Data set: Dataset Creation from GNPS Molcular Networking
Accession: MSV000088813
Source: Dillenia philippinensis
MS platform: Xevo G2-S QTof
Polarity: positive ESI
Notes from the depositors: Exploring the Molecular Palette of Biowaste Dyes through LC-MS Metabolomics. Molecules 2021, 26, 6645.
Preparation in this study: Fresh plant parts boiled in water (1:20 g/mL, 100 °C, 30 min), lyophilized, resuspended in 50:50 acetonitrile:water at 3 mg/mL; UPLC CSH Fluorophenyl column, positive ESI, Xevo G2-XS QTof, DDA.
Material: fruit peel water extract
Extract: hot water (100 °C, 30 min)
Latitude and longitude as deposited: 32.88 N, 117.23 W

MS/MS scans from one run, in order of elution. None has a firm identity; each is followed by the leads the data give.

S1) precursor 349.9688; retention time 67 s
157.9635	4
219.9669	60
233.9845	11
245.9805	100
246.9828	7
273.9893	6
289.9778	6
Likely inorganic or metal-containing ion. (p = 0.80)

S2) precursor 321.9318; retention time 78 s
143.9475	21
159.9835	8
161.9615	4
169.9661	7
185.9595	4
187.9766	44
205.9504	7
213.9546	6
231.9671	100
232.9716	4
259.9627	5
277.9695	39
Likely inorganic or metal-containing ion. (p = 0.80)

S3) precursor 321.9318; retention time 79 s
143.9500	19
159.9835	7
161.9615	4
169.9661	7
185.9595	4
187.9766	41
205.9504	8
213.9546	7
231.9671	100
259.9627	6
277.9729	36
Likely inorganic or metal-containing ion. (p = 0.80)

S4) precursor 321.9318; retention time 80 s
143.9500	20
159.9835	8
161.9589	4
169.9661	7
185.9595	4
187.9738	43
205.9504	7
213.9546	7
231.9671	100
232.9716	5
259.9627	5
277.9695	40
Likely inorganic or metal-containing ion. (p = 0.80)

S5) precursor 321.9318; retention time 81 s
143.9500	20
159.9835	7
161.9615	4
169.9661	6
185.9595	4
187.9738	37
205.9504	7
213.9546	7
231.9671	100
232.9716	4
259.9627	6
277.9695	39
Likely inorganic or metal-containing ion. (p = 0.80)

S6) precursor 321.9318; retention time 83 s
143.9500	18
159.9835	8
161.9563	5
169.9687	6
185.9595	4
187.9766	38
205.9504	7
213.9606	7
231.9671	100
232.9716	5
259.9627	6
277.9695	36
Likely inorganic or metal-containing ion. (p = 0.80)

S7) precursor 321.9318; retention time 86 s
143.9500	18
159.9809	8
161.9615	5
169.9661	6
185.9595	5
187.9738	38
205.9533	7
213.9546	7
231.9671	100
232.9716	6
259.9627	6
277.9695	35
Likely inorganic or metal-containing ion. (p = 0.80)

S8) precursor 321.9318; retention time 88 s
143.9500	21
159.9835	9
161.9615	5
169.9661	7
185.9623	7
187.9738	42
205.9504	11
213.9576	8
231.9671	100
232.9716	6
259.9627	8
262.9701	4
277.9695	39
Likely inorganic or metal-containing ion. (p = 0.80)

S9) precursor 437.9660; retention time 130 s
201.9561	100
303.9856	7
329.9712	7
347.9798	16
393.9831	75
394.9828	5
Likely inorganic or metal-containing ion. (p = 0.80)

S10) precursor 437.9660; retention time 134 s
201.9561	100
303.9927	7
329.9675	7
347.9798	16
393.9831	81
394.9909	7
Likely inorganic or metal-containing ion. (p = 0.80)

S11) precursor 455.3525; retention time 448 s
189.1623	4	C14H21+
201.1631	1	C15H21+
203.1791	3	C15H23+
235.1691	3	C15H23O2+
249.1838	1	C16H25O2+
261.1848	1	C17H25O2+
343.2632	3	C23H35O2+
391.3396	1
397.3121	5	C27H41O2+
409.3473	24	C29H45O+
410.3497	4
437.3430	20	C30H45O2+
438.3448	4
455.3546	100
Ion C30H47O3+, likely [M+H]+ of C30H46O3; structure open. (p = 0.78).
Possible structures (probability): oleanonic acid, CC1(C)CCC2(C(=O)O)CCC3(C)C(=CCC4C5(C)CCC(=O)C(C)(C)C5CCC43C)C2C1 as [M+H]+: 0.05; Ursonic acid, CC1CCC2(C(=O)O)CCC3(C)C(=CCC4C5(C)CCC(=O)C(C)(C)C5CCC43C)C2C1C as [M+H]+: 0.05; Hederagenin, CC1(C)CCC2(C(=O)O)CCC3(C)C(=CCC4C5(C)CCC(O)C(C)(CO)C5CCC43C)C2C1 as [M+H-H2O]+: 0.03; something else: 0.87

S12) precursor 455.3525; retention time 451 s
189.1651	3
201.1689	1
203.1791	3	C15H23+
235.1659	3	C15H23O2+
249.1871	1
261.1848	1	C17H25O2+
275.1996	1	C18H27O2+
329.2469	1	C22H33O2+
343.2708	2
391.3356	1	C29H43+
397.3121	3	C27H41O2+
409.3473	20	C29H45O+
410.3539	4
411.3658	2
437.3430	18	C30H45O2+
438.3448	3
439.3563	2
455.3503	100	precursor
Ion C30H47O3+, likely [M+H]+ of C30H46O3; structure open. (p = 0.77).
Possible structures (probability): oleanonic acid, CC1(C)CCC2(C(=O)O)CCC3(C)C(=CCC4C5(C)CCC(=O)C(C)(C)C5CCC43C)C2C1 as [M+H]+: 0.05; Ursonic acid, CC1CCC2(C(=O)O)CCC3(C)C(=CCC4C5(C)CCC(=O)C(C)(C)C5CCC43C)C2C1C as [M+H]+: 0.05; Hederagenin, CC1(C)CCC2(C(=O)O)CCC3(C)C(=CCC4C5(C)CCC(O)C(C)(CO)C5CCC43C)C2C1 as [M+H-H2O]+: 0.03; something else: 0.87

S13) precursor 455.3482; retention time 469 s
175.1424	1
177.1655	2
189.1651	2
201.1660	2
203.1791	2	C15H23+
207.1767	1
235.1691	2	C15H23O2+
261.1815	3	C17H25O2+
275.1996	3	C18H27O2+
329.2506	11
330.2463	2
409.3473	10	C29H45O+
410.3456	3
437.3430	24	C30H45O2+
438.3448	5
455.3503	100	precursor
Best ion formula, uncertain: C30H47O3+. (p = 0.77).
Possible structures (probability): fatsicarpain D, CC1(C)CCC2(C(=O)O)CCC3(C)C(=CC=C4C5(C)CCC(O)C(C)(C)C5CCC43C)C2C1 as [M+H]+: 0.15; Katononic acid, CC1(C(=O)O)CCC2(C)CCC3(C)C(=CCC4C5(C)CCC(=O)C(C)(C)C5CCC43C)C2C1 as [M+H]+: 0.13; Hederagenin, CC1(C)CCC2(C(=O)O)CCC3(C)C(=CCC4C5(C)CCC(O)C(C)(CO)C5CCC43C)C2C1 as [M+H-H2O]+: 0.07; CC1(C(=O)O)CCC2(C)CCC3(C)C(=CCC4C5(C)C(=O)CCC(C)(C)C5CCC43C)C2C1 as [M+H]+: 0.06; something else: 0.59

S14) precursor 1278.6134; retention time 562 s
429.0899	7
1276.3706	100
Likely siloxane background ion. This scan alone may not settle the call. (p = 0.93)
